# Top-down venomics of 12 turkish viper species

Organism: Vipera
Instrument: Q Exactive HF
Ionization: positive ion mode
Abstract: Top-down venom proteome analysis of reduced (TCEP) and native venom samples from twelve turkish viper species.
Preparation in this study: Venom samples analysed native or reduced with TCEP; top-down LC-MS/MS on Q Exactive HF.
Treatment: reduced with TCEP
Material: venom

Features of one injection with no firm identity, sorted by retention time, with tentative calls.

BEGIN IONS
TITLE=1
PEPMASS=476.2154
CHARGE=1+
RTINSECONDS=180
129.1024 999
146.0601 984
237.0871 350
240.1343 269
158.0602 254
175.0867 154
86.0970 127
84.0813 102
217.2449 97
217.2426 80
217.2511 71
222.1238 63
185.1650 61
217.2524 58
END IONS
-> C22H30N5O7+; most likely C22H29N5O7 as [M+H]+. No structure assigned.
Peak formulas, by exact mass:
m/z 240.1343 C11H18N3O3+
m/z 237.0871 C11H13N2O4+
m/z 222.1238 C11H16N3O2+
m/z 185.1650 C10H21N2O+
m/z 175.0867 C10H11N2O+
m/z 158.0602 C10H8NO+
m/z 146.0601 C9H8NO+
m/z 86.0970 C5H12N+
m/z 84.0813 C5H10N+
Possible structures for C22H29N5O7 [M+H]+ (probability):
NCCCCC(NC(=O)C1CCC(=O)N1)C(=O)NC(CC1(O)C(=O)Nc2ccccc21)C(=O)O (in silico): 0.19
not listed: 0.81

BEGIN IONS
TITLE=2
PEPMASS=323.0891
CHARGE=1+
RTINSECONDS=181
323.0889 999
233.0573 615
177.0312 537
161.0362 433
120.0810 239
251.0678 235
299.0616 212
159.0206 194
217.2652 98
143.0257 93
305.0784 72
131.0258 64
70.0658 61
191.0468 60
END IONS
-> Likely metal adduct ion.

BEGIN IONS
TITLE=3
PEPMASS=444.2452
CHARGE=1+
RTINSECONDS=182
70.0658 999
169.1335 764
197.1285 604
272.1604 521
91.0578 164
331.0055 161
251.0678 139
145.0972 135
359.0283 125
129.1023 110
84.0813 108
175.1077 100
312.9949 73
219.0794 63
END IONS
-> C19H34N5O7+; most likely C19H33N5O7 as [M+H]+. No structure assigned.
Peak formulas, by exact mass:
m/z 272.1604 C12H22N3O4+
m/z 197.1285 C10H17N2O2+
m/z 175.1077 C7H15N2O3+
m/z 169.1335 C9H17N2O+
m/z 145.0972 C6H13N2O2+
m/z 84.0813 C5H10N+
m/z 70.0658 C4H8N+
Possible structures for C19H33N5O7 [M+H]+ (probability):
CC(N)C(=O)NC(C(=O)N1CCCC1C(=O)NC(C(=O)NCC(=O)O)C(C)C)C(C)O (in silico): 0.10
not listed: 0.90

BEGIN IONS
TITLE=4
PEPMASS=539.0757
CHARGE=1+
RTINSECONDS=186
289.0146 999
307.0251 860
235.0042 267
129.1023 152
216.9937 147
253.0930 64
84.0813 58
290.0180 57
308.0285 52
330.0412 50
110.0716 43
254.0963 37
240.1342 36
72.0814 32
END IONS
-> By mass alone: 84.0813 C5H10N+. No confident formula. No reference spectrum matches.

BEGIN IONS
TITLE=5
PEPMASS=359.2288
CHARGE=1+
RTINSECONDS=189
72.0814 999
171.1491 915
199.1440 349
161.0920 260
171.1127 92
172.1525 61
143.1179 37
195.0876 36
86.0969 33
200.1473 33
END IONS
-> [M+H]+ of C16H30N4O5; a weak lead is CC(NC(=O)C(C)NC(=O)C(NC(=O)C(N)C(C)C)C(C)C)C(=O)O or something close to it. Likely class: Polypeptides.
Peak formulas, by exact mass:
m/z 199.1440 C10H19N2O2+
m/z 171.1491 C9H19N2O+
m/z 171.1127 C8H15N2O2+
m/z 161.0920 C6H13N2O3+
m/z 72.0814 C4H10N+
Possible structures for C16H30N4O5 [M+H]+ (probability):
CC(NC(=O)C(C)NC(=O)C(NC(=O)C(N)C(C)C)C(C)C)C(=O)O: 0.67
not listed: 0.33

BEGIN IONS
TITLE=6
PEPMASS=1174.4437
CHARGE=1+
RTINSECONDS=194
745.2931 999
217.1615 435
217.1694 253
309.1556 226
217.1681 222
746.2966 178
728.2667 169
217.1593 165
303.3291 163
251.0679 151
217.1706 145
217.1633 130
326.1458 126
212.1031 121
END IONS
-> No confident formula. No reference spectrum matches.

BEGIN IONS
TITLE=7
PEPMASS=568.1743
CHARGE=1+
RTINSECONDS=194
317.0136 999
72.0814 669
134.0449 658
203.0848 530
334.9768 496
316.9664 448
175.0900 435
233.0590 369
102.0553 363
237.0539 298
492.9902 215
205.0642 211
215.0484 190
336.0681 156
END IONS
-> By mass alone: 102.0553 C4H8NO2+. No confident formula. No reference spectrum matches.

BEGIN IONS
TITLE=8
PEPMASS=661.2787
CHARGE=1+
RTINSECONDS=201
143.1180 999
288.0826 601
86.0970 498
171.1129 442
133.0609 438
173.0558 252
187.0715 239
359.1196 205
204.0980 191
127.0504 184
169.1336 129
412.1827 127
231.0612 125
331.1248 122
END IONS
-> By mass alone: 173.0558 C6H9N2O4+, 171.1129 C8H15N2O2+, 169.1336 C9H17N2O+, 143.1180 C7H15N2O+, 127.0504 C5H7N2O2+. No confident formula. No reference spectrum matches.

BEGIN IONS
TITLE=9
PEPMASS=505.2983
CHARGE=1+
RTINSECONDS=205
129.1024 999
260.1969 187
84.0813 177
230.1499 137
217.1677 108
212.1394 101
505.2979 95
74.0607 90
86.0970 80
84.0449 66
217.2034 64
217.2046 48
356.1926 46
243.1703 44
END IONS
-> By mass alone: 86.0970 C5H12N+, 84.0449 C4H6NO+. No confident formula. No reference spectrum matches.

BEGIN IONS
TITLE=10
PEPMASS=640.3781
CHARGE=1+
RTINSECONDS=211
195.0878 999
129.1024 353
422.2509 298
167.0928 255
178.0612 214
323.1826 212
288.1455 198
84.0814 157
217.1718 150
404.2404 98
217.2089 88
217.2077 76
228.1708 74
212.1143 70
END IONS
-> By mass alone: 167.0928 C7H11N4O+. No confident formula. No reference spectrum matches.

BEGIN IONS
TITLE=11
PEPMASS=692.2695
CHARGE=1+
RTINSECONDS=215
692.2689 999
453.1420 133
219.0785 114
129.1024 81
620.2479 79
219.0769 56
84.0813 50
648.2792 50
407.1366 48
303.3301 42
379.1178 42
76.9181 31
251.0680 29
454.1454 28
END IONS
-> Neutral losses: CO2 to 648.2792. No confident formula. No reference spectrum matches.

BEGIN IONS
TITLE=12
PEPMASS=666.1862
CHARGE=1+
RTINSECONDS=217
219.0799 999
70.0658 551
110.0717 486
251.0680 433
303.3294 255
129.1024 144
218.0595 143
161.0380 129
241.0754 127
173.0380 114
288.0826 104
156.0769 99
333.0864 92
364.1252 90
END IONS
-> By mass alone: 156.0769 C6H10N3O2+, 110.0717 C5H8N3+. No confident formula. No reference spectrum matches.

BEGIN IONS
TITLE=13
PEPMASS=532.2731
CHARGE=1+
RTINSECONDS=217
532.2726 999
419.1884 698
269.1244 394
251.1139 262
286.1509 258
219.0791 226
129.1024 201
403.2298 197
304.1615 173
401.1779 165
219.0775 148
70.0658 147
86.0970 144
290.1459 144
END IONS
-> No confident formula. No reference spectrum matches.

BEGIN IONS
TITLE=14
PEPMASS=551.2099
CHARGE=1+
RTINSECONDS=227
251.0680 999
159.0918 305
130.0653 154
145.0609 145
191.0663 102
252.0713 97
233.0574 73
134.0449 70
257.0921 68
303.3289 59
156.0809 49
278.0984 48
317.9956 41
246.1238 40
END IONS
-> By mass alone: 159.0918 C10H11N2+, 145.0609 C5H9N2O3+, 130.0653 C9H8N+. No confident formula. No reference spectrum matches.

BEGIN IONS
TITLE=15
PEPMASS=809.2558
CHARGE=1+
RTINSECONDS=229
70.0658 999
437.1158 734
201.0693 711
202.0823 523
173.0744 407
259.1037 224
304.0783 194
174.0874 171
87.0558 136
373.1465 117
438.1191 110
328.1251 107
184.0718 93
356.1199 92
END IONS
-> By mass alone: 174.0874 C6H12N3O3+. No confident formula. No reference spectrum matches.

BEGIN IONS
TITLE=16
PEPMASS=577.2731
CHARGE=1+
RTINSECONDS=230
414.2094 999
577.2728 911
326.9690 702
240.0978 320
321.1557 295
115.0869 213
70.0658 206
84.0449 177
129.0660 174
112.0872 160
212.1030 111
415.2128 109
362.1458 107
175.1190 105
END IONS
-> By mass alone: 129.0660 C5H9N2O2+, 115.0869 C5H11N2O+, 112.0872 C5H10N3+. No confident formula. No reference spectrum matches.

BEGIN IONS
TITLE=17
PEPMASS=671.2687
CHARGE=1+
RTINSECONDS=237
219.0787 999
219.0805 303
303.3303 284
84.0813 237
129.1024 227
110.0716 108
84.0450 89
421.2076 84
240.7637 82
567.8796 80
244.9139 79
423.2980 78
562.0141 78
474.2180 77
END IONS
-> By mass alone: 110.0716 C5H8N3+, 84.0813 C5H10N+. No confident formula. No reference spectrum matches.

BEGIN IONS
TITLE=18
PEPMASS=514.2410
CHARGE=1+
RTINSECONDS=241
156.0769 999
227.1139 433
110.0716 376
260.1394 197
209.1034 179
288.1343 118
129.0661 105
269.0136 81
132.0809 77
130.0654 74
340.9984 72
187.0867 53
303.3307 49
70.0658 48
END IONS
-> Tentative composition C24H32N7O6+.
Peak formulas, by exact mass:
m/z 288.1343 C15H18N3O3+
m/z 260.1394 C14H18N3O2+
m/z 227.1139 C9H15N4O3+
m/z 209.1034 C9H13N4O2+
m/z 187.0867 C11H11N2O+
m/z 156.0769 C6H10N3O2+
m/z 132.0809 C9H10N+
m/z 130.0654 C9H8N+
m/z 129.0661 C5H9N2O2+
m/z 110.0716 C5H8N3+
m/z 70.0658 C4H8N+

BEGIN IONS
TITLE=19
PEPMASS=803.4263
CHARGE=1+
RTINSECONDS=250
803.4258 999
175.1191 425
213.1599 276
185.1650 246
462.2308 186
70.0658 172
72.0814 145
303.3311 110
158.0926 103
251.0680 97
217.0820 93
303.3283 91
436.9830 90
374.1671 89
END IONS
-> By mass alone: 158.0926 C6H12N3O2+. No confident formula. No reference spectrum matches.

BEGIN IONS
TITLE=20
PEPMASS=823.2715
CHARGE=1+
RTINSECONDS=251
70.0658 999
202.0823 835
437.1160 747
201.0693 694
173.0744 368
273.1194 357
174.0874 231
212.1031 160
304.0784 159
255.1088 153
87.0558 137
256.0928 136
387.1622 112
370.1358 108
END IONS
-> By mass alone: 174.0874 C6H12N3O3+. No confident formula. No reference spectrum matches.

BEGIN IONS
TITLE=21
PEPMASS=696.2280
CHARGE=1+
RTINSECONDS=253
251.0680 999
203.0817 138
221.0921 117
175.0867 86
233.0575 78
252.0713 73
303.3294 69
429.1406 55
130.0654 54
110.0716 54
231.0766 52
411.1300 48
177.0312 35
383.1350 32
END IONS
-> By mass alone: 130.0654 C9H8N+, 110.0716 C5H8N3+. No confident formula. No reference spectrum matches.

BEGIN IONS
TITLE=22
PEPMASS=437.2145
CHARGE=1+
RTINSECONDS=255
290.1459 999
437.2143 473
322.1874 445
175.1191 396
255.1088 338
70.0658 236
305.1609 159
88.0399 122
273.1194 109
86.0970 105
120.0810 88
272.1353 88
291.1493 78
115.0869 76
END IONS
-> [M+H]+ of C19H28N6O6; a weak lead is Asp-Arg-Phe, NC(N)=NCCCC(NC(=O)C(N)CC(=O)O)C(=O)NC(Cc1ccccc1)C(=O)O or something close to it. Likely class: Polypeptides.
Peak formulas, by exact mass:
m/z 437.2143 C19H29N6O6+ precursor
m/z 322.1874 C15H24N5O3+
m/z 305.1609 C15H21N4O3+
m/z 290.1459 C10H20N5O5+
m/z 273.1194 C10H17N4O5+
m/z 272.1353 C10H18N5O4+
m/z 255.1088 C10H15N4O4+
m/z 175.1191 C6H15N4O2+
m/z 120.0810 C8H10N+
m/z 115.0869 C5H11N2O+
m/z 88.0399 C3H6NO2+
m/z 86.0970 C5H12N+
m/z 70.0658 C4H8N+
Possible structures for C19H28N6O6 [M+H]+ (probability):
Asp-Arg-Phe, NC(N)=NCCCC(NC(=O)C(N)CC(=O)O)C(=O)NC(Cc1ccccc1)C(=O)O: 0.35
not listed: 0.65

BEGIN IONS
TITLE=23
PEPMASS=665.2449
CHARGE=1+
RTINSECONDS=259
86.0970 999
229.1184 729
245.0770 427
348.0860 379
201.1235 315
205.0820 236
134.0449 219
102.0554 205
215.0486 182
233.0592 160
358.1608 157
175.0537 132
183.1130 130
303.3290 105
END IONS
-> By mass alone: 102.0554 C4H8NO2+. No confident formula. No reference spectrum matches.

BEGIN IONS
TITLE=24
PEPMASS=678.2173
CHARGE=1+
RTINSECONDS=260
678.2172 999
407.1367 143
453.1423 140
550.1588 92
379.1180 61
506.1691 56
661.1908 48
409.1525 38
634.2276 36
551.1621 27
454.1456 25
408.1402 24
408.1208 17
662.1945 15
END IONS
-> Neutral losses: NH3 to 661.1908, CO2 to 634.2276. Ranked ion formulas (unconfirmed): C27H40N3O15S+ (91% of fragment height); C33H37NNaO13+ (94% of fragment height). If right, neutral C27H39N3O15S, [M+H]+. Assuming C27H40N3O15S+: fragments: 661.1908 C27H37N2O15S+, 634.2276 C26H40N3O13S+, 550.1588 C22H32NO13S+, 506.1691 C21H32NO11S+, 453.1423 C18H29O11S+, 409.1525 C17H29O9S+, 407.1367 C17H27O9S+, 379.1180 C14H23N2O8S+. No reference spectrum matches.

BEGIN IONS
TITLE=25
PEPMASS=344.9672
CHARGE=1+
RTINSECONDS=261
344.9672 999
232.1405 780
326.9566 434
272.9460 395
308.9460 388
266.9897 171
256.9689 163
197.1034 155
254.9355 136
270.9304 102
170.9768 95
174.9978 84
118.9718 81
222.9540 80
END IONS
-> C12H7Cl2N2O6+; most likely C12H6Cl2N2O6 as [M+H]+. No structure assigned.
Peak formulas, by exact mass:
m/z 344.9672 C12H7Cl2N2O6+ precursor
m/z 326.9566 C12H5Cl2N2O5+ (H2O lost)
m/z 272.9460 C9H3Cl2N2O4+ (C3H4O2 lost)
m/z 174.9978 C4H3N2O6+
m/z 170.9768 C8H5Cl2+
Possible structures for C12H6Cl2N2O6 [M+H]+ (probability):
niclofolan, O=[N+]([O-])c1cc(Cl)cc(-c2cc(Cl)cc([N+](=O)[O-])c2O)c1O: 0.49
2-chloro-6-(3-chloro-2-hydroxy-5-nitrophenyl)-4-nitrophenol, O=[N+]([O-])c1cc(Cl)c(O)c(-c2cc([N+](=O)[O-])cc(Cl)c2O)c1: 0.06
not listed: 0.45

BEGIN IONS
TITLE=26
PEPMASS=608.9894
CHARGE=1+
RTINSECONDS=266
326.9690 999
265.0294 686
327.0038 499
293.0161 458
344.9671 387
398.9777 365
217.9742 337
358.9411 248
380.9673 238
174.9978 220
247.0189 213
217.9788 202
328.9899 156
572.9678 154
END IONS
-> Neutral losses: 2 H2O to 572.9678. No confident formula. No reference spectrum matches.

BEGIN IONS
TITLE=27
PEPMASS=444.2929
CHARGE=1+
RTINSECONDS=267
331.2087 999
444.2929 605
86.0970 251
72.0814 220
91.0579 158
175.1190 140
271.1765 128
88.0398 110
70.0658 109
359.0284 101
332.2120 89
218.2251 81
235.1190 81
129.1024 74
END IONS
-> By mass alone: 88.0398 C3H6NO2+. No confident formula. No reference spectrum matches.

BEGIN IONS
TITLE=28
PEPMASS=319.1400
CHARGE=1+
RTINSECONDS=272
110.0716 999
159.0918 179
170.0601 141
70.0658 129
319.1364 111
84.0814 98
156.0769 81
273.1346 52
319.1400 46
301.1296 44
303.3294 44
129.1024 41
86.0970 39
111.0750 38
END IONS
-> [M+H]+ of C15H18N4O4; a weak lead is histidyltyrosine, NC(Cc1cnc[nH]1)C(=O)NC(Cc1ccc(O)cc1)C(=O)O or something close to it. Likely class: Carboxylic acids and derivatives.
Peak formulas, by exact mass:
m/z 319.1400 C15H19N4O4+ precursor
m/z 301.1296 C15H17N4O3+ (H2O lost)
m/z 273.1346 C14H17N4O2+ (CH2O2 lost)
m/z 170.0601 C11H8NO+
m/z 159.0918 C10H11N2+
m/z 156.0769 C6H10N3O2+
m/z 110.0716 C5H8N3+
m/z 84.0814 C5H10N+
m/z 70.0658 C4H8N+
Possible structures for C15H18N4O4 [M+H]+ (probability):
histidyltyrosine, NC(Cc1cnc[nH]1)C(=O)NC(Cc1ccc(O)cc1)C(=O)O: 0.34
not listed: 0.66

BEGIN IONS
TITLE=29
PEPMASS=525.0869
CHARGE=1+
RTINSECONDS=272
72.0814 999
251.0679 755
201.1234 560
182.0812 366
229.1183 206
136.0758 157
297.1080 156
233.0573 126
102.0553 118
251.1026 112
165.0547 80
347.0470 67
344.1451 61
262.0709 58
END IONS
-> By mass alone: 136.0758 C8H10NO+, 102.0553 C4H8NO2+. No confident formula. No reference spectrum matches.
